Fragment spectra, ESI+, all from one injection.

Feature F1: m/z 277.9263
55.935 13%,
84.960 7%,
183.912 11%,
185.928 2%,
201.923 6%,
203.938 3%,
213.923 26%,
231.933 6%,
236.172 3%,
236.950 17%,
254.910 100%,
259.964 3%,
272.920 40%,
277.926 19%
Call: Likely inorganic or metal-containing ion. Eluted at 0.6 min.

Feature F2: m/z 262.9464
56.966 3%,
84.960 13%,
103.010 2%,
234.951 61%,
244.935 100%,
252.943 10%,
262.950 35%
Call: Likely inorganic or metal-containing ion. Eluted at 1.0 min.

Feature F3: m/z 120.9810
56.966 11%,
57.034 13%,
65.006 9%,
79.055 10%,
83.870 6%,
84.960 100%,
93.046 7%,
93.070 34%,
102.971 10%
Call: Likely inorganic or metal-containing ion. Eluted at 1.4 min.

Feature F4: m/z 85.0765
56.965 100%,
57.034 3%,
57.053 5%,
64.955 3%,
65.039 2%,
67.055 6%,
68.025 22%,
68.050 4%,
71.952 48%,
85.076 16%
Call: No annotation. Eluted at 2.5 min.

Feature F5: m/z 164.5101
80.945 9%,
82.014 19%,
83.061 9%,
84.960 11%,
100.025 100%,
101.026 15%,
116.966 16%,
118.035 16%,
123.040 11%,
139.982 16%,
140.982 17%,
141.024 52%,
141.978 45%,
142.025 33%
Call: Unknown. Eluted at 3.3 min.

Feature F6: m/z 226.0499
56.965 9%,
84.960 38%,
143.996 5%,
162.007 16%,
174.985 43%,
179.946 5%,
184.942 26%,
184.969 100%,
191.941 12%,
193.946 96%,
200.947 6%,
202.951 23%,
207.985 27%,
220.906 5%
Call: Likely inorganic or metal-containing ion. Eluted at 3.8 min.

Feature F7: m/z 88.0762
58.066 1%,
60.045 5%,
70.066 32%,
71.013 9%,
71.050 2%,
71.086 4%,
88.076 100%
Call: Precursor loses H2O to 70.066, C2H4 to 60.045. Low-mass fragments fit 71.050 C4H7O+, 70.066 C4H8N+. Often a marker: 70.066 (proline immonium); isomers are possible. Eluted at 4.7 min.

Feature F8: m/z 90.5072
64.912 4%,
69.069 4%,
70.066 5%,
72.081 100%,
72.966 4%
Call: Unassigned. Eluted at 8.2 min.

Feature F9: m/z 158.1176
55.055 4%,
56.050 36% (C3H6N+),
57.071 14% (C4H9+),
58.066 4% (C3H8N+),
69.070 24% (C5H9+),
70.066 19% (C4H8N+),
86.097 49% (C5H12N+),
87.056 4%,
102.055 19% (C4H8NO2+),
102.092 27% (C5H12NO+),
112.076 17% (C6H10NO+),
112.112 100% (C7H14N+),
113.059 4% (C6H9O2+),
158.117 27% (C8H16NO2+ precursor)
Call: Likely formula C8H15NO2 ([M+H]+, ion C8H16NO2+). Eluted at 8.6 min.
Chance of each structure for C8H15NO2 [M+H]+: 2-(ethenylamino)-4-methylpentanoic acid, C=CNC(CC(C)C)C(=O)O 13%; 2-methyl-4-(2-methylpropyl)-1,3-oxazolidin-5-one, CC(C)CC1NC(C)OC1=O 4%; something else 83%

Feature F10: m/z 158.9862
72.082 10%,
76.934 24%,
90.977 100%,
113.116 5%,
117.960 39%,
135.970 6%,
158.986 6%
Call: Likely inorganic or metal-containing ion. Eluted at 8.8 min.

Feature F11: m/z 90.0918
55.055 2%,
58.029 3%,
70.066 3%,
71.030 8%,
72.045 5%,
72.081 100% (C4H10N+),
82.932 2%,
90.092 53% (C4H12NO+ precursor)
Call: [M+H]+ of C4H11NO, probably Dimethylethanolamine, CN(C)CCO. Likely class: Organonitrogen compounds. Eluted at 9.1 min.
Chance of each structure for C4H11NO [M+H]+: Dimethylethanolamine, CN(C)CCO 76%; something else 24%

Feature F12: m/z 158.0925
56.050 33% (C3H6N+),
57.071 8% (C4H9+),
58.066 8% (C3H8N+),
59.061 17% (C2H7N2+),
69.070 19% (C5H9+),
70.066 15% (C4H8N+),
86.097 77% (C5H12N+),
87.056 77% (C3H7N2O+),
100.076 14% (C5H10NO+),
102.055 17% (C4H8NO2+),
102.092 24% (C5H12NO+),
112.112 100%,
130.123 7%,
158.096 18%
Call: The ion is C6H12N3O2+. Eluted at 9.9 min.

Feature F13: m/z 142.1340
56.050 51% (C3H6N+),
59.061 66% (C2H7N2+),
59.931 47%,
70.066 96% (C4H8N+),
83.061 42% (C4H7N2+),
84.081 79% (C5H10N+),
98.071 31% (C4H8N3+),
100.051 100%,
100.087 94% (C4H10N3+),
111.092 36% (C6H11N2+),
112.087 57% (C5H10N3+),
118.967 97%,
125.107 72% (C7H13N2+),
142.133 67% (C7H16N3+ precursor)
Call: The ion is C7H16N3+. Eluted at 10.5 min.

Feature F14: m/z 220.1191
70.066 34% (C4H8N+),
98.072 35% (C4H8N3+),
109.076 45% (C6H9N2+),
110.071 40% (C5H8N3+),
111.092 76% (C6H11N2+),
112.087 42% (C5H10N3+),
136.087 55% (C7H10N3+),
137.081 62%,
162.102 37% (C9H12N3+),
177.113 60%,
178.108 37% (C8H12N5+),
179.092 77% (C8H11N4O+),
203.129 36%,
220.120 100% (C10H14N5O+ precursor)
Call: Ion formula probably C10H14N5O+. Eluted at 12.0 min.

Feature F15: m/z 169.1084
59.061 100% (C2H7N2+),
69.045 26% (C3H5N2+),
84.056 68% (C3H6N3+),
85.076 33% (C4H9N2+),
109.076 47% (C6H9N2+),
110.071 40% (C5H8N3+),
110.079 28%,
124.087 29% (C6H10N3+),
124.112 12%,
127.061 11% (C4H7N4O+),
127.098 33% (C5H11N4+),
127.123 19%,
151.086 12%,
169.108 38% (C7H13N4O+ precursor)
Call: Likely formula C7H12N4O ([M+H]+, ion C7H13N4O+). Eluted at 12.1 min.

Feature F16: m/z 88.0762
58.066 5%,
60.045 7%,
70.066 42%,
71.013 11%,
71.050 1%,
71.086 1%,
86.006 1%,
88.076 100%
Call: Precursor loses H2O to 70.066, C2H4 to 60.045, CH2O to 58.066. Low-mass fragments fit 70.066 C4H8N+. Often a marker: 70.066 (proline immonium); isomers are possible. Eluted at 12.5 min.

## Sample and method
Acquired on: Q Exactive Plus
Run type: blank
Method: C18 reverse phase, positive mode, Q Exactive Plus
Study: Universtiy of Oklahoma USA soils 2019
